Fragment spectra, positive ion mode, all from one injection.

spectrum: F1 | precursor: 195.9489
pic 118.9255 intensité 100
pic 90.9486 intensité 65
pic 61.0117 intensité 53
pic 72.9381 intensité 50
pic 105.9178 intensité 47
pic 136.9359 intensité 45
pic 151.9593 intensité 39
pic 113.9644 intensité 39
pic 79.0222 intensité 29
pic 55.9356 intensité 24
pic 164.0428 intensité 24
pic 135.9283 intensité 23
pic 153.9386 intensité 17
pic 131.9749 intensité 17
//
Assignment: Reads as inorganic or metal-containing ion. tR 3.0 min.

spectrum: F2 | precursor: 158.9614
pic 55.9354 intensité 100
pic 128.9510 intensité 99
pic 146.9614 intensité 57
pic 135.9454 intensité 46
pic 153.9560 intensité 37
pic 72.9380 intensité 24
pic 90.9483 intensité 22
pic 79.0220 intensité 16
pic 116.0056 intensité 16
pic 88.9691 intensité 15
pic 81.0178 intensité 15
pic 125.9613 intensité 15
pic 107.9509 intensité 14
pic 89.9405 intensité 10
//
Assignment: Reads as inorganic or metal-containing ion. tR 3.1 min.

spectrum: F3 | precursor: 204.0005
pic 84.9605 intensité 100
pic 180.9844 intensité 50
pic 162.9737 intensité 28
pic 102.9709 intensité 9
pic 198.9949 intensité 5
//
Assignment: Reads as inorganic or metal-containing ion. tR 3.1 min.

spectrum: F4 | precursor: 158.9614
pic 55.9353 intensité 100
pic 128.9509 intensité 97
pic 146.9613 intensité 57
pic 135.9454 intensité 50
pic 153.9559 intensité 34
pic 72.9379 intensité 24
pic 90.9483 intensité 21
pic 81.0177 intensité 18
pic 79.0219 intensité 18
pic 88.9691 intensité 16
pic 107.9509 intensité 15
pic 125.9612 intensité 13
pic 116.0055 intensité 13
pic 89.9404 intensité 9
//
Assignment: Reads as inorganic or metal-containing ion. tR 3.0 min.

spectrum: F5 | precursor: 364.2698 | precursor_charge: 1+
pic 185.1173 intensité 100 C10H17O3+ (loss of C8H21NO3)
pic 139.1119 intensité 69 C9H15O+
pic 211.1329 intensité 57
pic 277.2144 intensité 45
pic 69.0708 intensité 43 C5H9+
pic 193.1226 intensité 36 C12H17O2+ (loss of C6H21NO4)
pic 149.0964 intensité 35 C10H13O+
pic 81.0706 intensité 30 C6H9+
pic 121.1015 intensité 30 C9H13+
pic 93.0706 intensité 28 C7H9+
pic 175.1121 intensité 25 C12H15O+ (loss of C6H23NO5)
pic 81.0343 intensité 24 C5H5O+
pic 67.0551 intensité 23 C5H7+
pic 107.0859 intensité 22 C8H11+
//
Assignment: Ion formula probably C18H38NO6+. tR 3.1 min.

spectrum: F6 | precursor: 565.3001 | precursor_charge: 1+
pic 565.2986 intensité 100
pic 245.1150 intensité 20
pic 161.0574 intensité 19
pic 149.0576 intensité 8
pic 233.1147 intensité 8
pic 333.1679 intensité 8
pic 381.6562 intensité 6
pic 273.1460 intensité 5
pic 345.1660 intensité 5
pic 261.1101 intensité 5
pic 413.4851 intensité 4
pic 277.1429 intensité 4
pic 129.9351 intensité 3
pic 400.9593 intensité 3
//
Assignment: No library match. Ranked ion formulas (unconfirmed): C28H46NaO10+ (score 0.20, explains 76%). tR 3.1 min.

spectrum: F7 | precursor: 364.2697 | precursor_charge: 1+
pic 277.2159 intensité 100
pic 295.2267 intensité 74
pic 189.1122 intensité 62 C9H17O4+ (loss of C9H21NO2)
pic 99.0809 intensité 54 C6H11O+
pic 71.0864 intensité 50 C5H11+
pic 125.0962 intensité 45 C8H13O+
pic 81.0706 intensité 44 C6H9+
pic 97.1016 intensité 42 C7H13+
pic 67.0551 intensité 41 C5H7+
pic 151.1113 intensité 34 C10H15O+
pic 95.0861 intensité 30 C7H11+
pic 83.0862 intensité 29 C6H11+
pic 173.1174 intensité 29 C9H17O3+ (loss of C9H21NO3)
pic 93.0703 intensité 24 C7H9+
//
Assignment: C18H38NO6+; most likely C18H34O6 as [M+NH4]+. No structure assigned. Class: Fatty Acyls. tR 3.0 min.

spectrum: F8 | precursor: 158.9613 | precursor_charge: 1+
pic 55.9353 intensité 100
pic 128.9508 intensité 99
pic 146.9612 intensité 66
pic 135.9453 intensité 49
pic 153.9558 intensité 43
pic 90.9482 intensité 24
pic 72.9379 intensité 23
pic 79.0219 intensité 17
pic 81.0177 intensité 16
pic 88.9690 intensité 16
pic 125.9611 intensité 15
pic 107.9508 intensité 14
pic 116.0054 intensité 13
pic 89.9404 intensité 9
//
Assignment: Reads as inorganic or metal-containing ion. tR 3.1 min.

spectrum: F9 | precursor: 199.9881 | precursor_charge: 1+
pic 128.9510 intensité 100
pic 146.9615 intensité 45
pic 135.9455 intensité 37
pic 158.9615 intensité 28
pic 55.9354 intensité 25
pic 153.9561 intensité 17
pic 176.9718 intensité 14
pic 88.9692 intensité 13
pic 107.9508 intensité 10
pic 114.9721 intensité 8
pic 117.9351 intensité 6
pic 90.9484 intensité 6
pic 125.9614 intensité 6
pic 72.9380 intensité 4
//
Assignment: Reads as inorganic or metal-containing ion. tR 3.1 min.

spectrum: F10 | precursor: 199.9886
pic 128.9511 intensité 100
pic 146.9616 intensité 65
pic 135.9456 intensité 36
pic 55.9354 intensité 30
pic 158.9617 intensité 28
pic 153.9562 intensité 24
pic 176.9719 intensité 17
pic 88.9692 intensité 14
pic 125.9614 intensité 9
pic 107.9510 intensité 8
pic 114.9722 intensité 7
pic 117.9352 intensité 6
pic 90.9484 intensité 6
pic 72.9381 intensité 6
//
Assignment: Reads as inorganic or metal-containing ion. tR 3.0 min.

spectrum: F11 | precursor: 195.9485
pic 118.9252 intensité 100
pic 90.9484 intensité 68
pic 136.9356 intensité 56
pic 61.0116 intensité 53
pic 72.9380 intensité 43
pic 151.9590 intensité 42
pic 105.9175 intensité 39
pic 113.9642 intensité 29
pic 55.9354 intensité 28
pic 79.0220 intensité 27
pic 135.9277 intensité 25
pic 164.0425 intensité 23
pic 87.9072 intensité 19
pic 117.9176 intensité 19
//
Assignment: Reads as inorganic or metal-containing ion. tR 3.0 min.

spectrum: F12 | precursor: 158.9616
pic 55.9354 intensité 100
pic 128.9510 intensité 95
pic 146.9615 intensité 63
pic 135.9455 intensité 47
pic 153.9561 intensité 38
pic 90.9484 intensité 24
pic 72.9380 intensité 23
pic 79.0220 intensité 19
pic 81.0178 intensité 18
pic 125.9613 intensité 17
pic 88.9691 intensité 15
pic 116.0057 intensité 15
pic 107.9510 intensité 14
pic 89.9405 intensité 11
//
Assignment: Reads as inorganic or metal-containing ion. tR 3.0 min.

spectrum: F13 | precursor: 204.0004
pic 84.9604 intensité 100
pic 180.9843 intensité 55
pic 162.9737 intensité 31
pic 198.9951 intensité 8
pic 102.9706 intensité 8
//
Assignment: Reads as inorganic or metal-containing ion. tR 3.0 min.

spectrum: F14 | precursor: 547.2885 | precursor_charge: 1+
pic 547.2861 intensité 100 C28H44NaO9+ (precursor)
pic 231.0991 intensité 37 C12H16NaO3+
pic 315.1554 intensité 27
pic 415.2092 intensité 17 C22H32NaO6+ (loss of C6H12O3)
pic 161.0574 intensité 16 C8H10NaO2+
pic 245.1152 intensité 8 C13H18NaO3+
pic 277.1402 intensité 5 C14H22NaO4+
pic 331.1497 intensité 5
pic 149.0568 intensité 4 C7H10NaO2+
pic 273.1447 intensité 4
pic 195.0544 intensité 4
pic 177.0883 intensité 4 C9H14NaO2+
pic 278.9282 intensité 3
pic 403.4539 intensité 3
//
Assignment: Ion formula probably C28H44NaO9+. This ion alone may not settle the call. tR 3.1 min.

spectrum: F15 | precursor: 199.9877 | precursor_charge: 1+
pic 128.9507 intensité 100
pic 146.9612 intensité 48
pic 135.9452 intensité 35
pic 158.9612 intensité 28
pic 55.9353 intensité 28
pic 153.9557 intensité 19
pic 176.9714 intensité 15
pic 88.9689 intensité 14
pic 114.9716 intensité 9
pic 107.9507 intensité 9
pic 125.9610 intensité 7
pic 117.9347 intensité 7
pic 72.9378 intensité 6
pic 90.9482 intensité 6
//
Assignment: Reads as inorganic or metal-containing ion. tR 3.0 min.

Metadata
Sample origin: Alocasia macrorrhizos
MS platform: Q Exactive
Run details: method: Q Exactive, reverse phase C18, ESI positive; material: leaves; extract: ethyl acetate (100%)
Data set: sdiv ecometabolomics toydataset
